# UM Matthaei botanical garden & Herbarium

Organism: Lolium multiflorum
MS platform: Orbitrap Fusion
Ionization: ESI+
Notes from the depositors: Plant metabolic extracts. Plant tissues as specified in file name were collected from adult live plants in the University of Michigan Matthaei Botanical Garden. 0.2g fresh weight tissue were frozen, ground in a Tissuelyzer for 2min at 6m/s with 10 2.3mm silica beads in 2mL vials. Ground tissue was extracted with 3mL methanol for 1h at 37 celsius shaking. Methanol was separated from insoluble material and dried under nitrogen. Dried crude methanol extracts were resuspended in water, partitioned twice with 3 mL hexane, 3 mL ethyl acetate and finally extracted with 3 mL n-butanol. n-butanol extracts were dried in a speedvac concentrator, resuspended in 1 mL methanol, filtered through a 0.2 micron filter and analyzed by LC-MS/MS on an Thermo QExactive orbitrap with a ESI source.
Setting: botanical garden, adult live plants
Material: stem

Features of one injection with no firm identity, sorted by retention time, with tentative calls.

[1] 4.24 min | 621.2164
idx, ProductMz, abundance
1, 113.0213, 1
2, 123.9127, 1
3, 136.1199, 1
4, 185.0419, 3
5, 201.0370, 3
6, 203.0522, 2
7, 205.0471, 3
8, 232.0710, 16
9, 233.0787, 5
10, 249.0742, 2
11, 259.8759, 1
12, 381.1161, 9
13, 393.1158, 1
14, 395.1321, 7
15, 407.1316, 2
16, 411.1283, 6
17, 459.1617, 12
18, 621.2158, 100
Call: Tentatively COc1cc(C(O)C(COC2OC(CO)C(O)C(O)C2O)Oc2c(OC)cc(C=CCO)cc2OC)cc(OC)c1O or a related isomer (C28H38O14, [M+Na]+).
Peaks:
  113.0213 C3H6NaO3+
  185.0419 C6H10NaO5+
  201.0370 C6H10NaO6+
  203.0522 C6H12NaO6+
  205.0471 C9H10NaO4+
  232.0710 C11H13NaO4+•
  233.0787 C11H14NaO4+
  249.0742 C11H14NaO5+
  381.1161 C16H22NaO9+
  393.1158 C17H22NaO9+
  395.1321 C17H24NaO9+
  407.1316 C18H24NaO9+
  459.1617 C22H28NaO9+
  621.2158 C28H38NaO14+ (precursor)

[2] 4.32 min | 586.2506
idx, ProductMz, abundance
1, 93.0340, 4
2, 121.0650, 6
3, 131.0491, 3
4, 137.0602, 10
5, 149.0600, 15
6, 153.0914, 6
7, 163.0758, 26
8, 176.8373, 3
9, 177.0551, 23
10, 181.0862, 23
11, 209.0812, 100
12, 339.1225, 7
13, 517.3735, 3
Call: Tentatively Citrusin B, COc1cc(C(O)C(CO)Oc2c(OC)cc(C=CCO)cc2OC)ccc1OC1OC(CO)C(O)C(O)C1O or a related isomer (C27H36O13, [M+NH4]+).
Chance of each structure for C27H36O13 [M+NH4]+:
  0.29 Citrusin B, COc1cc(C(O)C(CO)Oc2c(OC)cc(C=CCO)cc2OC)ccc1OC1OC(CO)C(O)C(O)C1O
  0.11 Guaiacylglycerol beta-sinapyl ether 7-O-glucoside, COc1cc(C(OC2OC(CO)C(O)C(O)C2O)C(CO)Oc2c(OC)cc(C=CCO)cc2OC)ccc1O
  0.03 COc1cc(C(O)C(CO)Oc2c(OC)cc(C=CCOC3OC(CO)C(O)C(O)C3O)cc2OC)ccc1O
  0.57 something else
Peaks:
  121.0650 C8H9O+
  137.0602 C8H9O2+
  149.0600 C9H9O2+
  153.0914 C9H13O2+
  163.0758 C10H11O2+
  177.0551 C10H9O3+
  181.0862 C10H13O3+
  209.0812 C11H13O4+

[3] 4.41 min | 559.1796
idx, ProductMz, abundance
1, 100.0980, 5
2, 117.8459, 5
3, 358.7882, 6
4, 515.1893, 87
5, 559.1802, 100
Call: Tentative composition C26H32NaO12+.
Peaks:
  515.1893 C25H32NaO10+
  559.1802 C26H32NaO12+ (precursor)

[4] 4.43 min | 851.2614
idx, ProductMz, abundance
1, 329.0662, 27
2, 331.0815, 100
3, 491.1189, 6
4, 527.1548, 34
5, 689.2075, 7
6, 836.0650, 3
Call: C39H47O21+; most likely C39H46O21 as [M+H]+. No structure assigned. Class: Flavonoids.
Peaks:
  329.0662 C17H13O7+
  331.0815 C17H15O7+
  491.1189 C23H23O12+
  527.1548 C27H27O11+
  689.2075 C33H37O16+

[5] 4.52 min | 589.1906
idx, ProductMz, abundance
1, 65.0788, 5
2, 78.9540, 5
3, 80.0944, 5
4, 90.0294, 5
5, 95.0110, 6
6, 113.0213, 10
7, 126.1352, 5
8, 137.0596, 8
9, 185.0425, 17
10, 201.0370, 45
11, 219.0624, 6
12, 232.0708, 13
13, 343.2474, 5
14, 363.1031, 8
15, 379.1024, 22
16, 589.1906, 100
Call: C27H34NaO13+; most likely C27H34O13 as [M+Na]+. No structure assigned.
Peaks:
  95.0110 C3H4NaO2+
  113.0213 C3H6NaO3+
  137.0596 C8H9O2+
  185.0425 C6H10NaO5+
  201.0370 C6H10NaO6+
  219.0624 C10H12NaO4+
  232.0708 C11H13NaO4+•
  589.1906 C27H34NaO13+ (precursor)

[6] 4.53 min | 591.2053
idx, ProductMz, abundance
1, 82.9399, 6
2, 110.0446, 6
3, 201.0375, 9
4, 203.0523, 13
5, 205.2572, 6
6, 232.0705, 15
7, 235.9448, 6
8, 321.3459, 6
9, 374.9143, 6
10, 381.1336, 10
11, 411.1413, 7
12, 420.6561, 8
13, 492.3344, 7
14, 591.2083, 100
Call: C27H36NaO13+; most likely C27H36O13 as [M+Na]+. No structure assigned.

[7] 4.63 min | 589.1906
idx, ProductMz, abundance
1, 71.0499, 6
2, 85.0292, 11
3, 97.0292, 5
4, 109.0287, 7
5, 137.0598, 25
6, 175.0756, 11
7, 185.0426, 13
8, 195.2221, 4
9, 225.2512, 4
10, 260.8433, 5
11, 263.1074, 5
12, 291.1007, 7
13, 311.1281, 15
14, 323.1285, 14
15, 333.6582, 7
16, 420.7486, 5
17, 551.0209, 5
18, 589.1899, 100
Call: Tentative composition C29H33O13+.
Peaks:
  71.0499 C4H7O+
  85.0292 C4H5O2+
  97.0292 C5H5O2+
  109.0287 C6H5O2+
  137.0598 C8H9O2+
  175.0756 C11H11O2+
  263.1074 C18H15O2+
  291.1007 C19H15O3+
  311.1281 C19H19O4+
  323.1285 C20H19O4+
  589.1899 C29H33O13+ (precursor)

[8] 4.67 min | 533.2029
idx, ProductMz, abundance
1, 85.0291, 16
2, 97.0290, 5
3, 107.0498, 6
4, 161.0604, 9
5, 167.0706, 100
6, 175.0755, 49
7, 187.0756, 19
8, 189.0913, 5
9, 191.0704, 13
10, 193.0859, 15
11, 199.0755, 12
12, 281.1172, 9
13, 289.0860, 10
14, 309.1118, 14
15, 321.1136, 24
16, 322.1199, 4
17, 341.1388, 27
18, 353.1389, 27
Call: Tentatively COc1cc(C2Oc3c(OC)cc(C=CCO)cc3C2COC2OC(CO)C(O)C(O)C2O)cc(OC)c1O or a related isomer (C27H34O12, [M+H-H2O]+). Class: 2-arylbenzofuran flavonoids.
Peaks:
  85.0291 C4H5O2+
  97.0290 C5H5O2+
  107.0498 C7H7O+
  161.0604 C10H9O2+
  167.0706 C9H11O3+
  175.0755 C11H11O2+
  187.0756 C12H11O2+
  189.0913 C12H13O2+
  191.0704 C11H11O3+
  193.0859 C11H13O3+
  199.0755 C13H11O2+
  281.1172 C18H17O3+
  289.0860 C19H13O3+
  309.1118 C19H17O4+
  321.1136 C20H17O4+
  341.1388 C20H21O5+
  353.1389 C21H21O5+

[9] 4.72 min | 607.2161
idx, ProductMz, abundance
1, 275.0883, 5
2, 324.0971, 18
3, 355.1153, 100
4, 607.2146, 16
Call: Tentative composition C31H36NaO11+. This scan alone may not settle the call.
Peaks:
  275.0883 C13H16NaO5+
  324.0971 C17H17NaO5+•
  355.1153 C18H20NaO6+
  607.2146 C31H36NaO11+ (precursor)

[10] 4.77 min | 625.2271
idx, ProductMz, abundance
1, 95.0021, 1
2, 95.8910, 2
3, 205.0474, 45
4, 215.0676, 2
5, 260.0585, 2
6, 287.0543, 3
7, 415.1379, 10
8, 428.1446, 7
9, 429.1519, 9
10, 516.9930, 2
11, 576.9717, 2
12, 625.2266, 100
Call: Tentative composition C31H38NaO12+.
Peaks:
  205.0474 C9H10NaO4+
  215.0676 C11H12NaO3+
  428.1446 C21H25NaO8+•
  429.1519 C21H26NaO8+
  625.2266 C31H38NaO12+ (precursor)

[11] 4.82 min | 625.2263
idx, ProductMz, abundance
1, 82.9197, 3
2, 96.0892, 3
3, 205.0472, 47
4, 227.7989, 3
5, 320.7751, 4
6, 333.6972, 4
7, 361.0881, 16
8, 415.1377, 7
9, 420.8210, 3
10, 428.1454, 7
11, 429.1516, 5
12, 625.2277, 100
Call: Tentative composition C31H38NaO12+. This scan alone may not settle the call.
Peaks:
  205.0472 C9H10NaO4+
  429.1516 C21H26NaO8+
  625.2277 C31H38NaO12+ (precursor)

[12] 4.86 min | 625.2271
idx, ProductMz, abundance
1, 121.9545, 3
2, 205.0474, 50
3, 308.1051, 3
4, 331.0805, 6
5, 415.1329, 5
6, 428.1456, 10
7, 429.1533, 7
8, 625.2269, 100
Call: Tentative composition C31H38NaO12+.
Peaks:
  205.0474 C9H10NaO4+
  625.2269 C31H38NaO12+ (precursor)

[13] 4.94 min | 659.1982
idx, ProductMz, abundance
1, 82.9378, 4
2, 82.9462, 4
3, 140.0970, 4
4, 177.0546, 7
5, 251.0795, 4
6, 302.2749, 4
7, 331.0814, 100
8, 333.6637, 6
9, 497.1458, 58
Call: C30H36NaO15+; most likely C30H36O15 as [M+Na]+. No structure assigned. This scan alone may not settle the call.
Peaks:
  177.0546 C10H9O3+
  331.0814 C17H15O7+
  497.1458 C26H25O10+

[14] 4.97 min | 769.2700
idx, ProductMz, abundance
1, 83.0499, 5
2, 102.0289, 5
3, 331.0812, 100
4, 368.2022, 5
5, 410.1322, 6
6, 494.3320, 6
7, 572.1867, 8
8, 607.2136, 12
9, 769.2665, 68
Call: C37H46NaO16+; most likely C37H46O16 as [M+Na]+. No structure assigned. This scan alone may not settle the call.
Peaks:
  83.0499 C5H7O+
  331.0812 C17H15O7+
  607.2136 C31H36NaO11+
  769.2665 C37H46NaO16+ (precursor)

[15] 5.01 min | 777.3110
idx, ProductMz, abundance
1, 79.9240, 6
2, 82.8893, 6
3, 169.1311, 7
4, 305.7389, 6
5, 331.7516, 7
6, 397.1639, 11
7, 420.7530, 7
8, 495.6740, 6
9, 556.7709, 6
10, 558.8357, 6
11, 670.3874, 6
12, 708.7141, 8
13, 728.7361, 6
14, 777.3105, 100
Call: Tentative composition C40H50NaO14+. This scan alone may not settle the call.

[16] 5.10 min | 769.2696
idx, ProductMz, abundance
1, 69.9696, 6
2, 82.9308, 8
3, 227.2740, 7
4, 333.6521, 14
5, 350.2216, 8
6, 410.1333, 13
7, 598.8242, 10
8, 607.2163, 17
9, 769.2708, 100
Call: C37H46NaO16+; most likely C37H46O16 as [M+Na]+. No structure assigned. Class: Lignan glycosides. This scan alone may not settle the call.
Peaks:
  227.2740 C16H35+
  350.2216 C22H31NaO2+•
  410.1333 C21H23NaO7+•
  607.2163 C31H36NaO11+
  769.2708 C37H46NaO16+ (precursor)

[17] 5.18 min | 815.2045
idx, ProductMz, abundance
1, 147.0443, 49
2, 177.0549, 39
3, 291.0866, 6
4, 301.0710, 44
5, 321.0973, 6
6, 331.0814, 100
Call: Likely COc1cc(-c2cc(=O)c3c(O)cc(OC4OC(C(=O)O)C(O)C(O)C4OC4OC(COC(=O)C=Cc5ccc(O)cc5)C(O)C(O)C4O)cc3o2)cc(OC)c1O or a close isomer (C38H38O20, [M+H]+). Class: Flavonoids.
Peaks:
  147.0443 C9H7O2+
  177.0549 C10H9O3+
  291.0866 C15H15O6+
  301.0710 C16H13O6+
  321.0973 C16H17O7+
  331.0814 C17H15O7+

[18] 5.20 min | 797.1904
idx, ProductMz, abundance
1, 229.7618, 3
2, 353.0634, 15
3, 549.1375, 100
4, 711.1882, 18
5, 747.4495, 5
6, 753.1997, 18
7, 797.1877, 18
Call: Tentative composition C38H37O19+. Another ion of the same compound would help confirm this.
Peaks:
  549.1375 C29H25O11+
  797.1877 C38H37O19+ (precursor)

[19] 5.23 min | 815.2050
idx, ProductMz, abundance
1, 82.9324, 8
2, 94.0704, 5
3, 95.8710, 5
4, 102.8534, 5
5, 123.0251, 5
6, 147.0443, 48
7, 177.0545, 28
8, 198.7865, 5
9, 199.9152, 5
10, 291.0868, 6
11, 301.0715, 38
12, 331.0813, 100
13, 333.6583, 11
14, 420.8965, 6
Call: Likely COc1cc(-c2cc(=O)c3c(O)cc(OC4OC(C(=O)O)C(O)C(O)C4OC4OC(COC(=O)C=Cc5ccc(O)cc5)C(O)C(O)C4O)cc3o2)cc(OC)c1O or a close isomer (C38H38O20, [M+H]+). Class: Flavonoids.
Peaks:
  147.0443 C9H7O2+
  177.0545 C10H9O3+
  291.0868 C15H15O6+
  301.0715 C16H13O6+
  331.0813 C17H15O7+

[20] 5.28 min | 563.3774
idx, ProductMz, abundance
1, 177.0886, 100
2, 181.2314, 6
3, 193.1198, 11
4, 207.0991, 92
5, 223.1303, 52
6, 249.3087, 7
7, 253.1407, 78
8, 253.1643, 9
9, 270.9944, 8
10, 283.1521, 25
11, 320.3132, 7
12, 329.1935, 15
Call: Candidate ion formulas, none certain: C27H56NaO10+, score 0.25. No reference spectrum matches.

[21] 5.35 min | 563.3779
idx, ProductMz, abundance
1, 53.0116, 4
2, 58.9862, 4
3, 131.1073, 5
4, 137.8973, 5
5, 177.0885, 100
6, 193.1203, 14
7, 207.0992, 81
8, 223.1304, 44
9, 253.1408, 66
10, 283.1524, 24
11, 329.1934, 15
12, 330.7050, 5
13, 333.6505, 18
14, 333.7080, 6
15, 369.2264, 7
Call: By mass alone: 131.1073 C7H15O2+. Candidate ion formulas, none certain: C27H56NaO10+, score 0.13. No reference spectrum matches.

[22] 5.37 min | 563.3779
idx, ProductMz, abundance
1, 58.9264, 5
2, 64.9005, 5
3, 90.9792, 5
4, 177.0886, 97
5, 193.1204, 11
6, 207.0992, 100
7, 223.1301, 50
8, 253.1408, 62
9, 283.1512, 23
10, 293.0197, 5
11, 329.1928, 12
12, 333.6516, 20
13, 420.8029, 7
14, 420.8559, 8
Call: Candidate ion formulas, none certain: C27H56NaO10+, score 0.28. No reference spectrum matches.

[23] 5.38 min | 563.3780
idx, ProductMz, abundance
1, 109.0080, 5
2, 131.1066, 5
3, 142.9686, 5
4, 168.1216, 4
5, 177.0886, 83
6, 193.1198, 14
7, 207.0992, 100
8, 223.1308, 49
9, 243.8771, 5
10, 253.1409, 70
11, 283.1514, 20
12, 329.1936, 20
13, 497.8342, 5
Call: Candidate ion formulas, none certain: C27H56NaO10+, score 0.12. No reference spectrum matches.

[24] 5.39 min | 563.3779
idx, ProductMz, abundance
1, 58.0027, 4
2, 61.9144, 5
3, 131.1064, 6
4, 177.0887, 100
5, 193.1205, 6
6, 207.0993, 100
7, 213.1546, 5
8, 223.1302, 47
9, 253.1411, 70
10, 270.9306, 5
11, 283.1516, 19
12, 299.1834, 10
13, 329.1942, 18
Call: Candidate ion formulas, none certain: C27H56NaO10+, score 0.26. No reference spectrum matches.

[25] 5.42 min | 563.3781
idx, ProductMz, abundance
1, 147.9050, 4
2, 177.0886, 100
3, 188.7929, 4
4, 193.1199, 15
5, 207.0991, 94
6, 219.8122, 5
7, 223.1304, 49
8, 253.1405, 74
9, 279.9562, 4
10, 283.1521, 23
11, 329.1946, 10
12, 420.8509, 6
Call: Candidate ion formulas, none certain: C27H56NaO10+, score 0.23. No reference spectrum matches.
